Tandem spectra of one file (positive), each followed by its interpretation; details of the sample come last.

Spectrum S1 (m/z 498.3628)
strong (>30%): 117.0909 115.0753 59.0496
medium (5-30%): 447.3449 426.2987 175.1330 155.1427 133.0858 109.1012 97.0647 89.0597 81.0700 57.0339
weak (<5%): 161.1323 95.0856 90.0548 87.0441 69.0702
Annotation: Likely formula C24H48O9 ([M+NH4]+, ion C24H52NO9+). (p = 0.84). Retention time: 277 s.

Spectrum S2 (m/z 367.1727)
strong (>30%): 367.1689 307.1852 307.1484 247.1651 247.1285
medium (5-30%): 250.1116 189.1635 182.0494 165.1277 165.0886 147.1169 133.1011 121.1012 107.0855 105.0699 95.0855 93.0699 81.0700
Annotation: Likely formula C17H28O7 ([M+Na]+, ion C17H28NaO7+). Retention time: 277 s.

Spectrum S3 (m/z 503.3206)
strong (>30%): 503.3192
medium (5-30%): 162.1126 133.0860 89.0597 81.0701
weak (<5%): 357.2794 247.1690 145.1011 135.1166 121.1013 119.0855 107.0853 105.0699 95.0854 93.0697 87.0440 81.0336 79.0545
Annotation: Best ion formula, uncertain: C24H48NaO9+. Another ion of the same compound would help confirm this. (p = 0.62). Retention time: 277 s.

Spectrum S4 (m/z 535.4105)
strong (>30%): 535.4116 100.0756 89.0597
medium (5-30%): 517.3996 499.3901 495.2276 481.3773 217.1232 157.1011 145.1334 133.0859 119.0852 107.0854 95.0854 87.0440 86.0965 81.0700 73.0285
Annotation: Mass differences fit H2O to 517.3996, 2 H2O to 499.3901. Likely formula C31H54N2O5 ([M+H]+, ion C31H55N2O5+). (p = 0.78). Retention time: 278 s.
Structure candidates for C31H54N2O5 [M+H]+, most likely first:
CC(CCC(=O)NCCCN1CCOCC1)C1CCC2C3C(O)CC4CC(O)CCC4(C)C3CC(O)C12C, p=15%
CC(=O)NCCCCCNC(=O)CCC(C)C1CCC2C3C(O)C(O)C4CC(O)CCC4(C)C3CCC12C (in silico), p=3%
something else, p=82%

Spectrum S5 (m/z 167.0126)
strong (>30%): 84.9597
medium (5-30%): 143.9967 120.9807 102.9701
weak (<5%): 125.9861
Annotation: Reads as inorganic or metal-containing ion. (p = 0.80). Retention time: 279 s.

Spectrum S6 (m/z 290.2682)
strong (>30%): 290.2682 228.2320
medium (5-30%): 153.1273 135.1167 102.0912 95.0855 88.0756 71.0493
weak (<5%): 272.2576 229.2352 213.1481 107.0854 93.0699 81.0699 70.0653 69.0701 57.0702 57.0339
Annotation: [M+H]+ of C16H35NO3; probably 2-[decyl-[2-(2-hydroxyethoxy)ethyl]amino]ethanol, CCCCCCCCCCN(CCO)CCOCCO or a near isomer. (p = 0.72). Retention time: 279 s.
Structure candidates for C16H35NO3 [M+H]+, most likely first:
2-[decyl-[2-(2-hydroxyethoxy)ethyl]amino]ethanol, CCCCCCCCCCN(CCO)CCOCCO, p=72%
something else, p=28%

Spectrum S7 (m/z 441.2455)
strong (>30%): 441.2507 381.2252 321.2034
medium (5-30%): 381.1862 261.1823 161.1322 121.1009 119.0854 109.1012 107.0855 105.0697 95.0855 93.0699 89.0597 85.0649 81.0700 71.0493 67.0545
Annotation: Mass differences fit C2H4O2 to 381.2252, C6H12O6 to 261.1823. Low-mass fragments fit 107.0855 C8H11+, 95.0855 C7H11+, 93.0699 C7H9+, 81.0700 C6H9+, 67.0545 C5H7+. No formula scored well. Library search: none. Retention time: 279 s.

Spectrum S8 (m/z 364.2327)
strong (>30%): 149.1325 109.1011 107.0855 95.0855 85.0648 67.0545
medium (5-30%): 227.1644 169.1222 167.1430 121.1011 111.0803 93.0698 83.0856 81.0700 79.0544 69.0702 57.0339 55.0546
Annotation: Best ion formula, uncertain: C17H34NO7+. (p = 0.63). Retention time: 280 s.

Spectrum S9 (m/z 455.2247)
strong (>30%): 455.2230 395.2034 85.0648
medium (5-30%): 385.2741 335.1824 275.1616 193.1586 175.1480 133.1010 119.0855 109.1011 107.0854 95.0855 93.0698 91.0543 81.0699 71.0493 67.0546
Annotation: Mass differences fit C2H4O2 to 395.2034, C6H12O6 to 275.1616. Likely formula C21H36O9 ([M+Na]+, ion C21H36NaO9+). (p = 0.78). Retention time: 280 s.

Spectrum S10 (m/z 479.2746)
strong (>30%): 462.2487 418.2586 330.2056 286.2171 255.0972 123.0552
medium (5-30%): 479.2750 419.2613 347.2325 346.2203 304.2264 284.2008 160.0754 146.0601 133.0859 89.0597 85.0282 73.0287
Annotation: Mass differences fit NH3 to 462.2487, C5H8O4 to 347.2325. Best ion formula, uncertain: C25H39N2O7+. (p = 0.88). Retention time: 281 s.

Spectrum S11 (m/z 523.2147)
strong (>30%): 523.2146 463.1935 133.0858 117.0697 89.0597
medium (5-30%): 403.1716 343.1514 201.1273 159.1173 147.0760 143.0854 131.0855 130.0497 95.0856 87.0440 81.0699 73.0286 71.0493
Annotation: Mass differences fit C2H4O2 to 463.1935, C6H12O6 to 343.1514. Low-mass fragments fit 143.0854 C11H11+, 131.0855 C10H11+, 117.0697 C9H9+, 89.0597 C4H9O2+, 81.0699 C6H9+. Tentative formulas, best first: C21H35N2O13+, score 0.26. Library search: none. Retention time: 281 s.

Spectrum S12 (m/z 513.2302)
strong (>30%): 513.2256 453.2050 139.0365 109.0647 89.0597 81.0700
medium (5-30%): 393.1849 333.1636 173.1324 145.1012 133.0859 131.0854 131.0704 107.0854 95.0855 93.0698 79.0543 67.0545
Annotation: Low-mass fragments fit 173.1324 C13H17+, 109.0647 C7H9O+, 93.0698 C7H9+, 89.0597 C4H9O2+, 81.0700 C6H9+. No formula scored well. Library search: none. Retention time: 281 s.

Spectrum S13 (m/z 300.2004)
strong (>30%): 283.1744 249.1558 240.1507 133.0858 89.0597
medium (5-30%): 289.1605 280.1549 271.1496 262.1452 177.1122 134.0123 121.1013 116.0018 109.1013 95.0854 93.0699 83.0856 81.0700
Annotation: Mass differences fit NH3 to 283.1744. [M+NH4]+ of C12H26O7, probably Hexaethylene glycol, OCCOCCOCCOCCOCCOCCO. A better scan would help confirm this. (p = 0.70). Retention time: 281 s.
Structure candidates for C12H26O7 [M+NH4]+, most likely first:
Hexaethylene glycol, OCCOCCOCCOCCOCCOCCO, p=70%
something else, p=30%

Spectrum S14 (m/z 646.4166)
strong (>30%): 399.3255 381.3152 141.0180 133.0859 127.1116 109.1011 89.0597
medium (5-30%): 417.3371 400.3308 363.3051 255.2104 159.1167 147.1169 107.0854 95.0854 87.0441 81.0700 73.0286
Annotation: Likely formula C33H56O11 ([M+NH4]+, ion C33H60NO11+). Class: Steroids and steroid derivatives. (p = 0.92). Retention time: 281 s.

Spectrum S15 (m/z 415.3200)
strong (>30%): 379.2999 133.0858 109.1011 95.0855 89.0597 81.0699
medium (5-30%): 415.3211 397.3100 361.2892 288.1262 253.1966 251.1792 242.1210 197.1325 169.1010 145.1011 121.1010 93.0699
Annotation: Mass differences fit H2O to 397.3100, 2 H2O to 379.2999, 3 H2O to 361.2892. Likely formula C27H42O3 ([M+H]+, ion C27H43O3+). (p = 0.73). Retention time: 282 s.

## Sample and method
Source: Homo sapiens
MS platform: Q Exactive
Study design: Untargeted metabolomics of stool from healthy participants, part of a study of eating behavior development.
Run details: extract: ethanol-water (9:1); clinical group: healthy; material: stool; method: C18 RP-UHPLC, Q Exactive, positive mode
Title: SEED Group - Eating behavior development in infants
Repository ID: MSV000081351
